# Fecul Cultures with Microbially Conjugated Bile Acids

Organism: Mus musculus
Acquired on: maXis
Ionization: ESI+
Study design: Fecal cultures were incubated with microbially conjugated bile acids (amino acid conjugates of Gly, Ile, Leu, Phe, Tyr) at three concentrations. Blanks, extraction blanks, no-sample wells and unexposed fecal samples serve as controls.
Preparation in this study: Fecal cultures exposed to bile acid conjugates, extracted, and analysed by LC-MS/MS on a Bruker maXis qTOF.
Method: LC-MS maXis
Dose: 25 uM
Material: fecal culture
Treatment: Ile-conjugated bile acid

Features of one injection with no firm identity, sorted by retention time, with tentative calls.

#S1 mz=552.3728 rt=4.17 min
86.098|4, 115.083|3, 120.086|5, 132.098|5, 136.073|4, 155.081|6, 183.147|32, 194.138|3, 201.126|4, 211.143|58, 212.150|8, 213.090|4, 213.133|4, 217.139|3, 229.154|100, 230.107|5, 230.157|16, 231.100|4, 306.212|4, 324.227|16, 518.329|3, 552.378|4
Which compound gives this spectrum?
C28H50N5O6+; most likely C28H49N5O6 as [M+H]+. No structure assigned. Estimated probability 0.78.
Assigned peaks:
  m/z 155.081 C7H11N2O2+
  m/z 183.147 C10H19N2O+
  m/z 201.126 C14H17O+
  m/z 211.143 C11H19N2O2+
  m/z 212.150 C9H18N5O+
  m/z 213.090 C14H13O2+
  m/z 213.133 C9H17N4O2+
  m/z 229.154 C11H21N2O3+
  m/z 324.227 C17H30N3O3+
Candidates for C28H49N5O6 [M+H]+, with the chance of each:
  0.15 CC(C)CC(N)C(=O)N1CCCC1C(=O)NC(CC(C)C)C(=O)N1CCCC1C(=O)NC(CC(C)C)C(=O)O
  0.03 CCC(C)C(N)C(=O)N1CCCC1C(=O)NC(C(=O)N1CCCC1C(=O)NC(C(=O)O)C(C)CC)C(C)CC (in silico)
  0.82 something else

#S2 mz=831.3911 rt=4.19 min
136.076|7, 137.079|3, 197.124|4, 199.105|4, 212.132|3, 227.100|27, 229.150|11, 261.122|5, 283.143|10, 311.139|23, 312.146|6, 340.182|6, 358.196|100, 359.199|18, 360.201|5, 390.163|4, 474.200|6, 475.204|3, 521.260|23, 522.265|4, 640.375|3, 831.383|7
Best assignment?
[M+H]+ of C43H54N6O11; a weak lead is CC(C)CC(NC(=O)C(CCC(=O)O)NC(=O)C1CCCN1C(=O)C(Cc1ccc(O)cc1)NC(=O)C(Cc1ccccc1)NC(=O)C(N)Cc1ccc(O)cc1)C(=O)O or something close to it. Class: Polypeptides. Estimated probability 0.52.
Assigned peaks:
  m/z 136.076 C8H10NO+
  m/z 261.122 C14H17N2O3+
  m/z 283.143 C17H19N2O2+
  m/z 831.383 C43H55N6O11+ precursor
Candidates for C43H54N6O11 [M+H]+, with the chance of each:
  0.38 CC(C)CC(NC(=O)C(CCC(=O)O)NC(=O)C1CCCN1C(=O)C(Cc1ccc(O)cc1)NC(=O)C(Cc1ccccc1)NC(=O)C(N)Cc1ccc(O)cc1)C(=O)O
  0.62 something else

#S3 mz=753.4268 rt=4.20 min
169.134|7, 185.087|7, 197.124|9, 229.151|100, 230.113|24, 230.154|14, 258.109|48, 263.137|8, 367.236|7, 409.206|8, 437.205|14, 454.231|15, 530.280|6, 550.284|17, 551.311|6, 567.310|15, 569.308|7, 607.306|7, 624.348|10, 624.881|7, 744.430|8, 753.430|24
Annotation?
Fragments with one fitting formula: 169.134 C9H17N2O+. Formula candidates: C36H62N6O9P+ 0.49.

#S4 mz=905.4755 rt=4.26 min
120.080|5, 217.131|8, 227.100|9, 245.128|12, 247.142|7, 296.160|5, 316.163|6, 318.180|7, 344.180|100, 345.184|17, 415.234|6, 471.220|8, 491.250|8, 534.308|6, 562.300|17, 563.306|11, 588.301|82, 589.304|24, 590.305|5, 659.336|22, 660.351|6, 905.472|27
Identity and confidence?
[M+H]+ of C46H64N8O11; a weak lead is CC(NC(=O)C(NC(=O)C(N)Cc1ccccc1)C(C)C)C(=O)N1CCCC1C(=O)NC(Cc1ccccc1)C(=O)N1CCCC1C(=O)NC(CCC(=O)O)C(=O)NC(C(=O)O)C(C)C or something close to it. Class: Carboxylic acids and derivatives. Estimated probability 0.65.
Assigned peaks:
  m/z 120.080 C8H10N+
  m/z 217.131 C13H17N2O+
  m/z 247.142 C14H19N2O2+
  m/z 316.163 C17H22N3O3+
  m/z 905.472 C46H65N8O11+ precursor
Candidates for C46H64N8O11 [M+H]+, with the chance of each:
  0.65 CC(NC(=O)C(NC(=O)C(N)Cc1ccccc1)C(C)C)C(=O)N1CCCC1C(=O)NC(Cc1ccccc1)C(=O)N1CCCC1C(=O)NC(CCC(=O)O)C(=O)NC(C(=O)O)C(C)C
  0.35 something else

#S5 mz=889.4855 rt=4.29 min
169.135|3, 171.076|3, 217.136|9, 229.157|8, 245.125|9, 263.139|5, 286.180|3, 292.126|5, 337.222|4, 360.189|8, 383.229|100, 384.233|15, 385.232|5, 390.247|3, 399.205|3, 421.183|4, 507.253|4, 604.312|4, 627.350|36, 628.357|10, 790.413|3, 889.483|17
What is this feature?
C46H65N8O10+; most likely C46H64N8O10 as [M+H]+. No structure assigned. Estimated probability 0.74.
Assigned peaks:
  m/z 229.157 C16H21O+
  m/z 889.483 C46H65N8O10+ precursor
Candidates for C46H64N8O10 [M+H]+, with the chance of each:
  0.17 CCC(C)C(NC(=O)C1CCCN1C(=O)CNC(=O)C1CCCN1C(=O)C(Cc1ccccc1)NC(=O)C1CCCN1C(=O)C(Cc1ccc(O)cc1)NC(=O)C(N)C(C)C)C(=O)O
  0.83 something else

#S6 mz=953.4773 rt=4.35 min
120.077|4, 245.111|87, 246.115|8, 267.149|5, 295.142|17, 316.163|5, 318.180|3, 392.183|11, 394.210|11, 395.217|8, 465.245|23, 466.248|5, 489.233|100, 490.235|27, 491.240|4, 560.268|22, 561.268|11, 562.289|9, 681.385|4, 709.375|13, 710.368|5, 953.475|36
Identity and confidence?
Ion formula probably C50H65N8O11+. Estimated probability 0.66.
Assigned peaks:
  m/z 316.163 C17H22N3O3+
  m/z 953.475 C50H65N8O11+ precursor
Candidates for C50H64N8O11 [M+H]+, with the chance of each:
  0.12 CC(NC(=O)C(NC(=O)C(Cc1ccccc1)NC(=O)C(N)Cc1ccccc1)C(C)C)C(=O)N1CCCC1C(=O)NC(Cc1ccccc1)C(=O)N1CCCC1C(=O)NC(CCC(=O)O)C(=O)O (in silico)
  0.88 something else

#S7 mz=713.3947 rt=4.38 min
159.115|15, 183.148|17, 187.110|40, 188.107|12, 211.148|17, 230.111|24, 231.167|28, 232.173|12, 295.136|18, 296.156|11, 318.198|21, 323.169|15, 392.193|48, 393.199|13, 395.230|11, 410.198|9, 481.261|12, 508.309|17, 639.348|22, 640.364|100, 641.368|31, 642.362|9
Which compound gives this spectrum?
Unassigned.

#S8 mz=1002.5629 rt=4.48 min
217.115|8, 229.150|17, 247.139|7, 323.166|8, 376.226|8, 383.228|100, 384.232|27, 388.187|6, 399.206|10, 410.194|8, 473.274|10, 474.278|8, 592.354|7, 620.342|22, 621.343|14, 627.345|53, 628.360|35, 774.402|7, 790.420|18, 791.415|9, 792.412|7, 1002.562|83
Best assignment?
C52H76N9O11+; most likely C52H75N9O11 as [M+H]+. No structure assigned. This scan alone may not settle the call. Estimated probability 0.82.

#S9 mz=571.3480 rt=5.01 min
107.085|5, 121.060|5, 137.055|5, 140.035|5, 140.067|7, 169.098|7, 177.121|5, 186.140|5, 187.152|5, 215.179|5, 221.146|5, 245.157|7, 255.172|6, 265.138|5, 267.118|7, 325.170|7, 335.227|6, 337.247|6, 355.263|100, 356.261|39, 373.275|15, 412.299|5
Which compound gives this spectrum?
Composition C30H51O10+; not identified further. This scan alone may not settle the call. Much of the strong signal is not assigned to this ion.

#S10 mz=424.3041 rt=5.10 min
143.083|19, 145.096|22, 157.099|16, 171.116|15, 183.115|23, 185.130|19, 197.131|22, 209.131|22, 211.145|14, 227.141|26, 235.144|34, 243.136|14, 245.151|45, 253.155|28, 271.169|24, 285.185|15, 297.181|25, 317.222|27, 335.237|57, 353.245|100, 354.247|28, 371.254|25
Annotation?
Tentatively 7-Ketodeoxycholic acid, CC(CCC(=O)O)C1CCC2C3C(=O)CC4CC(O)CCC4(C)C3CC(O)C12C (C24H38O5, [M+NH4]+).

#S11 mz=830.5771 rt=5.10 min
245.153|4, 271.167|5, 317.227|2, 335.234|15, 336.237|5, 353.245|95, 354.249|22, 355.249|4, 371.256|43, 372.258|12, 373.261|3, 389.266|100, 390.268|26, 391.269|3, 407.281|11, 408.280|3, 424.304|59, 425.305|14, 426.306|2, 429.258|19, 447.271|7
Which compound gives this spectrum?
Tentatively 3-alpha-7-beta-12-keto, CC(CCC(=O)O)C1CCC2C3C(O)CC4CC(O)CCC4(C)C3CC(=O)C12C (C24H38O5, [2M+NH4]+). Another ion of the same compound would help confirm this. Estimated probability 0.61.
Assigned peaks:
  m/z 245.153 C16H21O2+
  m/z 271.167 C18H23O2+
  m/z 335.234 C24H31O+
  m/z 353.245 C24H33O2+
  m/z 371.256 C24H35O3+
  m/z 389.266 C24H37O4+
  m/z 424.304 C24H42NO5+
  m/z 429.258 C26H37O5+
  m/z 447.271 C26H39O6+

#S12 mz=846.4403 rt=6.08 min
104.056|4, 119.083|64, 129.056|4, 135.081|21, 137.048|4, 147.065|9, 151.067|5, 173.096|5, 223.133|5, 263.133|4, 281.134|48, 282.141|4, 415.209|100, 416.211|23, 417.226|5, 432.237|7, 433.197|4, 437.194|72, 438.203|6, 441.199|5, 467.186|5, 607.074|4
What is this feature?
Ion formula probably C48H64NO12+. Another ion of the same compound would help confirm this. Estimated probability 0.75.
Assigned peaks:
  m/z 119.083 C9H11+
  m/z 147.065 C6H11O4+
  m/z 173.096 C12H13O+
  m/z 223.133 C13H19O3+
  m/z 281.134 C15H21O5+
  m/z 415.209 C24H31O6+
  m/z 438.203 C29H28NO3+
  m/z 441.199 C29H29O4+

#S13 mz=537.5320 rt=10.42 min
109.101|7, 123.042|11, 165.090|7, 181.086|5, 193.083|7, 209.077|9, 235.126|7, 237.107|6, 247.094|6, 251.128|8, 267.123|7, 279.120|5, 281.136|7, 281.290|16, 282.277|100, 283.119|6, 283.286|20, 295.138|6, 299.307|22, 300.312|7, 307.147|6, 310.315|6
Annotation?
C34H69N2O2+; most likely C34H68N2O2 as [M+H]+. No structure assigned. This scan alone may not settle the call. Estimated probability 0.71.
Assigned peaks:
  m/z 109.101 C8H13+
  m/z 123.042 C7H7O2+
  m/z 165.090 C10H13O2+
  m/z 281.290 C18H37N2+
  m/z 282.277 C18H36NO+
Candidates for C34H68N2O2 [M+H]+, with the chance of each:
  0.25 N-[2-(hexadecanoylamino)ethyl]hexadecanamide, CCCCCCCCCCCCCCCC(=O)NCCNC(=O)CCCCCCCCCCCCCCC
  0.03 2-hexyl-N-[2-(2-hexyldecanoylamino)ethyl]decanamide, CCCCCCCCC(CCCCCC)C(=O)NCCNC(=O)C(CCCCCC)CCCCCCCC
  0.72 something else

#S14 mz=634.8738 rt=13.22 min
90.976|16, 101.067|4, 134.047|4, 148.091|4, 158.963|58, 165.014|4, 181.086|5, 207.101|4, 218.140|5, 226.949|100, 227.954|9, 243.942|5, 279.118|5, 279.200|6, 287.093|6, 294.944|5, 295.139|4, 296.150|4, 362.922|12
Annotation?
Likely inorganic or metal-containing ion. Estimated probability 0.80.

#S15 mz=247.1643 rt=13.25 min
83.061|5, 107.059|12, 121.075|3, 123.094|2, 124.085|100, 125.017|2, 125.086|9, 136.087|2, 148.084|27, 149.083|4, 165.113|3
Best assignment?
Ion formula probably C12H19N6+. Estimated probability 0.74.
Assigned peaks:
  m/z 107.059 C6H7N2+
  m/z 124.085 C6H10N3+
